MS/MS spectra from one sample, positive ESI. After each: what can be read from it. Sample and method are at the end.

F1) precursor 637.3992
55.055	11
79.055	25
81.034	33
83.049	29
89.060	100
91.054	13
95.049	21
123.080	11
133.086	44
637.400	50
Low-mass fragments fit 133.086 C6H13O3+, 123.080 C8H11O+, 95.049 C6H7O+, 91.054 C7H7+, 89.060 C4H9O2+, 83.049 C5H7O+, 81.034 C5H5O+, 79.055 C6H7+, 55.055 C4H7+. No formula scored well. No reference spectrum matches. It comes off at 243 s.

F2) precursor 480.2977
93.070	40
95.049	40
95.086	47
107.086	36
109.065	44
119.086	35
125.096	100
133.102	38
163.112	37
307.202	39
Low-mass fragments fit 163.112 C11H15O+, 133.102 C10H13+, 125.096 C8H13O+, 119.086 C9H11+, 109.065 C7H9O+, 107.086 C8H11+, 95.086 C7H11+, 95.049 C6H7O+, 93.070 C7H9+. No formula scored well. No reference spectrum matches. It comes off at 239 s.

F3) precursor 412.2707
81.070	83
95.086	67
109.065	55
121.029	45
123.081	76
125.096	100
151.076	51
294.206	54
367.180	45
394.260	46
Mass differences fit H2O to 394.260. Formula candidates: C22H38NO6+ (score 0.75, explains 95%). The first would be C22H37NO6 as [M+H]+. Assuming C22H38NO6+: fragment formulas: 394.260 C22H36NO5+, 294.206 C17H28NO3+, 151.076 C9H11O2+, 125.096 C8H13O+, 123.081 C8H11O+, 121.029 C7H5O2+, 109.065 C7H9O+, 95.086 C7H11+, 81.070 C6H9+. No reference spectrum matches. It comes off at 236 s.

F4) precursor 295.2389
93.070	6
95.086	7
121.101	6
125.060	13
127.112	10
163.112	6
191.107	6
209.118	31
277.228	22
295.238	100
Mass differences fit H2O to 277.228. Low-mass fragments fit 163.112 C11H15O+, 127.112 C8H15O+, 125.060 C7H9O2+, 121.101 C9H13+, 95.086 C7H11+, 93.070 C7H9+. No formula scored well. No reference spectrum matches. It comes off at 245 s.

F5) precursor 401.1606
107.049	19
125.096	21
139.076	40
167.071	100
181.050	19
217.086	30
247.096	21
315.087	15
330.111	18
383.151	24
The ion is C22H25O7+. Estimated probability 1.00. It comes off at 226 s.
Candidates, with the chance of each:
- syringaresinol, COc1cc(C2OCC3C(c4cc(OC)c(O)c(OC)c4)OCC23)cc(OC)c1O as [M+H-H2O]+ (22%)
- C=C1C(=C)C(c2cc(OC)c(O)c(OC)c2)OC1c1cc(OC)c(O)c(OC)c1 as [M+H]+ (8%)
- something else (70%)
Assigned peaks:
- 107.049 C7H7O+
- 125.096 C8H13O+
- 139.076 C8H11O2+
- 167.071 C9H11O3+
- 181.050 C9H9O4+
- 217.086 C13H13O3+
- 247.096 C14H15O4+
- 315.087 C17H15O6+
- 330.111 C18H18O6+•
- 383.151 C22H23O6+

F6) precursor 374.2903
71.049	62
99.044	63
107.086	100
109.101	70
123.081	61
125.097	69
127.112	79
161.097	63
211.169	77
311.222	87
Formula candidates: C20H40NO5+ (score 0.88, explains 100%). Assuming C20H40NO5+: fragment formulas: 311.222 C18H31O4+, 211.169 C13H23O2+, 161.097 C11H13O+, 127.112 C8H15O+, 125.097 C8H13O+, 123.081 C8H11O+, 109.101 C8H13+, 107.086 C8H11+, 99.044 C5H7O2+, 71.049 C4H7O+. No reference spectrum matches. It comes off at 238 s.

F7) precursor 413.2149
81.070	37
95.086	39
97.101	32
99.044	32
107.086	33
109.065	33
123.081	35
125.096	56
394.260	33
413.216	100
Low-mass fragments fit 125.096 C8H13O+, 123.081 C8H11O+, 109.065 C7H9O+, 107.086 C8H11+, 99.044 C5H7O2+, 97.101 C7H13+, 95.086 C7H11+, 81.070 C6H9+. No formula scored well. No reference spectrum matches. It comes off at 243 s.

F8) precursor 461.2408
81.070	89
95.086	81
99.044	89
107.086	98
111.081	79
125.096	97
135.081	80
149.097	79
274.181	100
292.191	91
Low-mass fragments fit 149.097 C10H13O+, 135.081 C9H11O+, 125.096 C8H13O+, 111.081 C7H11O+, 107.086 C8H11+, 99.044 C5H7O2+, 95.086 C7H11+, 81.070 C6H9+. No formula scored well. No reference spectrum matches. It comes off at 234 s.

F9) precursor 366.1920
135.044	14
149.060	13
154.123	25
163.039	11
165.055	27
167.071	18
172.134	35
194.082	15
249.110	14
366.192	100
Ion formula probably C19H28NO6+. Estimated probability 0.63. It comes off at 228 s.
Assigned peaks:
- 135.044 C8H7O2+
- 149.060 C9H9O2+
- 154.123 C9H16NO+
- 163.039 C9H7O3+
- 165.055 C9H9O3+
- 167.071 C9H11O3+
- 172.134 C9H18NO2+
- 194.082 C10H12NO3+
- 366.192 C19H28NO6+ precursor

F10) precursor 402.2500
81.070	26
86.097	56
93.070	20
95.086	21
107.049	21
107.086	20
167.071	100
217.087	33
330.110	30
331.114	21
Ion formula probably C20H36NO7+. Another ion of the same compound would help confirm this. Estimated probability 0.54. It comes off at 236 s.
Assigned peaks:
- 81.070 C6H9+
- 93.070 C7H9+
- 95.086 C7H11+
- 107.049 C7H7O+
- 107.086 C8H11+
- 167.071 C9H11O3+
- 217.087 C13H13O3+

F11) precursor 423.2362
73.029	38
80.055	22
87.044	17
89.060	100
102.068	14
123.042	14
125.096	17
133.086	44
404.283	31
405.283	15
Low-mass fragments fit 133.086 C6H13O3+, 89.060 C4H9O2+, 87.044 C4H7O2+, 73.029 C3H5O2+. No formula scored well. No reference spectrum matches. It comes off at 223 s.

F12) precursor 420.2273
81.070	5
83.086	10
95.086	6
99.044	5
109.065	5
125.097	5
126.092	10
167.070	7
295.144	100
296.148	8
Ion formula probably C25H30N3O3+. Estimated probability 0.71. It comes off at 228 s.
Assigned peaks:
- 81.070 C6H9+
- 83.086 C6H11+
- 95.086 C7H11+
- 99.044 C5H7O2+
- 109.065 C7H9O+
- 125.097 C8H13O+
- 126.092 C7H12NO+
- 167.070 C9H11O3+
- 295.144 C18H19N2O2+

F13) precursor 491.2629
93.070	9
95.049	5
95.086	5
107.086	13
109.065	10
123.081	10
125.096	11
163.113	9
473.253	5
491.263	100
Mass differences fit H2O to 473.253. Low-mass fragments fit 163.113 C11H15O+, 125.096 C8H13O+, 123.081 C8H11O+, 109.065 C7H9O+, 107.086 C8H11+, 95.086 C7H11+, 95.049 C6H7O+, 93.070 C7H9+. No formula scored well. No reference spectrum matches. It comes off at 224 s.

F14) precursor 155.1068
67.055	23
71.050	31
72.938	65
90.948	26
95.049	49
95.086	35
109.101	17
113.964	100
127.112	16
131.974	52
C9H15O2+; most likely C9H14O2 as [M+H]+. No structure assigned. It comes off at 240 s.

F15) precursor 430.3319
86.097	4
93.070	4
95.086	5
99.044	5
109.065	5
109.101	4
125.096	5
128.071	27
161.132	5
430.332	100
The ion is C27H44NO3+. This scan alone may not settle the call. Estimated probability 0.97. It comes off at 231 s.
Assigned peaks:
- 86.097 C5H12N+
- 93.070 C7H9+
- 95.086 C7H11+
- 99.044 C5H7O2+
- 109.065 C7H9O+
- 109.101 C8H13+
- 125.096 C8H13O+
- 128.071 C6H10NO2+
- 161.132 C12H17+
- 430.332 C27H44NO3+ precursor

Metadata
Organism: Homo sapiens
Instrument: Q Exactive
Extract: 100% water
Material: feces
Swab type: S3
Method: C18 RP-UHPLC Q Exactive positive
Dataset: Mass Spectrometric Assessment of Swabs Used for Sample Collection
Tags: Swab, metabolomics, GNPS, feces
